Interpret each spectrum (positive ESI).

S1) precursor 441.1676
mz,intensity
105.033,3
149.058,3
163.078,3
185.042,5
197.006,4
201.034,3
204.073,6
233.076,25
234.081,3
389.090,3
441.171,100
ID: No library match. Formula candidates: C23H25N2O7+ (score 0.12, explains 85%). Eluted at 155 s.

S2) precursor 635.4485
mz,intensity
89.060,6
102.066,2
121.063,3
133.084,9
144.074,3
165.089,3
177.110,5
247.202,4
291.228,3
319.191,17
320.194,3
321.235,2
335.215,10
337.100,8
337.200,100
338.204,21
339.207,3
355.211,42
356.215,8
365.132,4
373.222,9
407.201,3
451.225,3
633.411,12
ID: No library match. Formula candidates: C35H64NaO8+ (score 0.20, explains 89%). Small ions: 89.060 C4H9O2+. Eluted at 413 s.

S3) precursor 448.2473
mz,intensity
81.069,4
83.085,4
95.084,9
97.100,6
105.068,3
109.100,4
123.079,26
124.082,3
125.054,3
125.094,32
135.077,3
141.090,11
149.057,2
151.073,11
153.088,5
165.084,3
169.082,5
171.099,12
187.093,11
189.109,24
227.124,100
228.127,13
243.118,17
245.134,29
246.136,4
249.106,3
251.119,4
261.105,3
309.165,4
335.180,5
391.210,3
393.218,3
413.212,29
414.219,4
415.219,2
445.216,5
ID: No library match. No confident formula. Losses from the precursor: H2O + NH3 to 413.212. Small ions: 97.100 C7H13+. Eluted at 278 s.

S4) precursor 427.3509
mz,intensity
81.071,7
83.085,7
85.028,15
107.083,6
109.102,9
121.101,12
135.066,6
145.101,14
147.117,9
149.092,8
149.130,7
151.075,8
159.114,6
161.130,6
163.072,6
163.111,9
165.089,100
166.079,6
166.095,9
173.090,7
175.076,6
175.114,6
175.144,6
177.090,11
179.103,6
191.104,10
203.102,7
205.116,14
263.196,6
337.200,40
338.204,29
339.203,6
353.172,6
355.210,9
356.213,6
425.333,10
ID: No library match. No confident formula. Small ions: 109.102 C8H13+, 83.085 C6H11+, 81.071 C6H9+. Eluted at 413 s.

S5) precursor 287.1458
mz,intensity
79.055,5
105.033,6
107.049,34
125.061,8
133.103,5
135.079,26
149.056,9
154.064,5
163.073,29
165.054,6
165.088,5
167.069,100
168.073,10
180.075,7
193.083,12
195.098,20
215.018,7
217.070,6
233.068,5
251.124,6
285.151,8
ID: Tentatively COc1cc(CCCO)cc(OC)c1OC(CO)CO (C14H22O6, [M+H]+). Class: Benzene and substituted derivatives. Estimated probability 0.63. Eluted at 170 s.
Peak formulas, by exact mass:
  79.055 = C6H7+
  105.033 = C7H5O+
  107.049 = C7H7O+
  125.061 = C7H9O2+
  135.079 = C9H11O+
  167.069 = C9H11O3+
  193.083 = C11H13O3+ (loss of C3H10O3)
  217.070 = C9H13O6+ (loss of C5H10)
  251.124 = C14H19O4+ (loss of 2 H2O)
Possible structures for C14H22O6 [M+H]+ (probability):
  COc1cc(CCCO)cc(OC)c1OC(CO)CO, p=63%
  none of these, p=37%

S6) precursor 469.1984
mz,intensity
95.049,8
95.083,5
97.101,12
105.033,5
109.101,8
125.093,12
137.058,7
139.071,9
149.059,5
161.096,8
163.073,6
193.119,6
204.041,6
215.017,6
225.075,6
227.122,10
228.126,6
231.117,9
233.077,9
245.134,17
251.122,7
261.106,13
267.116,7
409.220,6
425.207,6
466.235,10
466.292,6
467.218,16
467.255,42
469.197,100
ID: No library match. No confident formula. Losses from the precursor: CO2 to 425.207. Small ions: 97.101 C7H13+. Eluted at 260 s.

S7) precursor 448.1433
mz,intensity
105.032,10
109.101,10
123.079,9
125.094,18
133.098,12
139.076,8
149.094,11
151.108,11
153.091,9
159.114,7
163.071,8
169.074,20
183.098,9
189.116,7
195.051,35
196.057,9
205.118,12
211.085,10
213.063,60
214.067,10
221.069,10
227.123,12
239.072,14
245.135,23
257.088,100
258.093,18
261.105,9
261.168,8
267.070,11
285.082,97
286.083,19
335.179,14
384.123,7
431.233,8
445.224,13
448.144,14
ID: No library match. Formula candidates: C16H27NNaO12+ (score 0.51, explains 92%). If right, neutral C16H27NO12, [M+Na]+. Assuming C16H27NNaO12+: main product ions: 384.123 C15H23NNaO9+, 285.082 C9H17O10+, 261.168 C13H25O5+, 257.088 C8H17O9+, 239.072 C15H11O3+, 227.123 C10H20NaO4+, 205.118 C11H18NaO2+, 183.098 C8H16NaO3+, 163.071 C8H12NaO2+, 153.091 C9H13O2+, 151.108 C8H16NaO+, 139.076 C8H11O2+, 125.094 C6H14NaO+, 109.101 C8H13+. Eluted at 272 s.

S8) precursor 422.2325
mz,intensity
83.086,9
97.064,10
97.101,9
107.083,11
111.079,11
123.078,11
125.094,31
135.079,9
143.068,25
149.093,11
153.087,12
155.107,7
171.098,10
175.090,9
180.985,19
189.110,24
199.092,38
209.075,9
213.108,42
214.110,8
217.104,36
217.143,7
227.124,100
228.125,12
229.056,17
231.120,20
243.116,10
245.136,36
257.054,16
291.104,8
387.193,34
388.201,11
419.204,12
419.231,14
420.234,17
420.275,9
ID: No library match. No confident formula. Losses from the precursor: H2O + NH3 to 387.193. Small ions: 97.101 C7H13+, 83.086 C6H11+. Eluted at 263 s.

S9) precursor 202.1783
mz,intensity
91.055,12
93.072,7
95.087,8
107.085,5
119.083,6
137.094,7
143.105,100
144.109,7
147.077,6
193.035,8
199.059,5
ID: C11H24NO2+; most likely C11H24NO2 as [M]+. No structure assigned. Class: Organonitrogen compounds. A better scan would help confirm this. Estimated probability 0.86. Eluted at 184 s.
Peak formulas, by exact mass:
  91.055 = C7H7+
  107.085 = C8H11+ (loss of C3H13NO2)
  143.105 = C8H15O2+ (loss of C3H9N)
Possible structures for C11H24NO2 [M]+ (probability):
  Hexanoylcholine, CCCCCC(=O)OCC[N+](C)(C)C, p=46%
  none of these, p=54%

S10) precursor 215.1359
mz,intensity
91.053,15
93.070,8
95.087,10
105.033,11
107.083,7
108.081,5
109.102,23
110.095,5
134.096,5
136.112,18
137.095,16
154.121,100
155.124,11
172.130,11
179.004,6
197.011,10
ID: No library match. No confident formula. Losses from the precursor: HNCO to 172.130. Eluted at 176 s.

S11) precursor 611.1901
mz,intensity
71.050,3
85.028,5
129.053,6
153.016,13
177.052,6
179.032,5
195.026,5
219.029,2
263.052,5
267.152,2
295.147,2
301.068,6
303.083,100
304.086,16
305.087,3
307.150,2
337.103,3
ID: Tentatively Hesperidin, COc1ccc(C2CC(=O)c3c(O)cc(OC4OC(COC5OC(C)C(O)C(O)C5O)C(O)C(O)C4O)cc3O2)cc1O or a related isomer (C28H34O15, [M+H]+). Class: Flavonoids. Estimated probability 0.52. Eluted at 214 s.
Peak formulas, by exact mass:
  85.028 = C4H5O2+
  129.053 = C6H9O3+
  153.016 = C7H5O4+
  177.052 = C10H9O3+
  179.032 = C9H7O4+
  195.026 = C9H7O5+
  263.052 = C13H11O6+
  301.068 = C16H13O6+
Possible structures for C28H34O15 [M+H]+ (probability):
  Hesperidin, COc1ccc(C2CC(=O)c3c(O)cc(OC4OC(COC5OC(C)C(O)C(O)C5O)C(O)C(O)C4O)cc3O2)cc1O, p=52%
  Neohesperidin, COc1ccc(C2CC(=O)c3c(O)cc(OC4OC(CO)C(O)C(O)C4OC4OC(C)C(O)C(O)C4O)cc3O2)cc1O, p=15%
  none of these, p=33%

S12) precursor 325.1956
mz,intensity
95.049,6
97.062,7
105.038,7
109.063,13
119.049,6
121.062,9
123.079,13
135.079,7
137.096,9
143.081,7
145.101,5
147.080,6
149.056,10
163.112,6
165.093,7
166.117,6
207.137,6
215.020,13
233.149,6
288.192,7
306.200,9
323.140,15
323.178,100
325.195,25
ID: Best ion formula, uncertain: C18H27O5+. What was isolated is the M+2 isotope of that ion. Eluted at 246 s.

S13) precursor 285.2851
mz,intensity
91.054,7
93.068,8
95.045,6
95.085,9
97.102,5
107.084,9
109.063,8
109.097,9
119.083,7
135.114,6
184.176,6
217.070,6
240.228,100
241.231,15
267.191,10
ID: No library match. No confident formula. Losses from the precursor: C2H7N to 240.228. Eluted at 324 s.

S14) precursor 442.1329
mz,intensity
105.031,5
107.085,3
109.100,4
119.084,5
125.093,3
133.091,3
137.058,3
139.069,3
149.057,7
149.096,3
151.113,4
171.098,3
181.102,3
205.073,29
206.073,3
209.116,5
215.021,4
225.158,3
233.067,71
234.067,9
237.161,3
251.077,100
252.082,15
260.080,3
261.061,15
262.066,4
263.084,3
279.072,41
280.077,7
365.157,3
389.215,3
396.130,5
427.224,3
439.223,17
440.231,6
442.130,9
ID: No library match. Formula candidates: C18H24N3O8S+ (score 0.13, explains 91%). Eluted at 314 s.

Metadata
Organism or sample type: Homo sapiens
Instrument: maXis
Preparation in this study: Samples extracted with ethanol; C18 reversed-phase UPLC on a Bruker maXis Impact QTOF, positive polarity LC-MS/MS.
Sample metadata: method: C18 RP-UPLC maXis Impact positive mode; clinical group: healthy late preterm infant; material: feces
Tags: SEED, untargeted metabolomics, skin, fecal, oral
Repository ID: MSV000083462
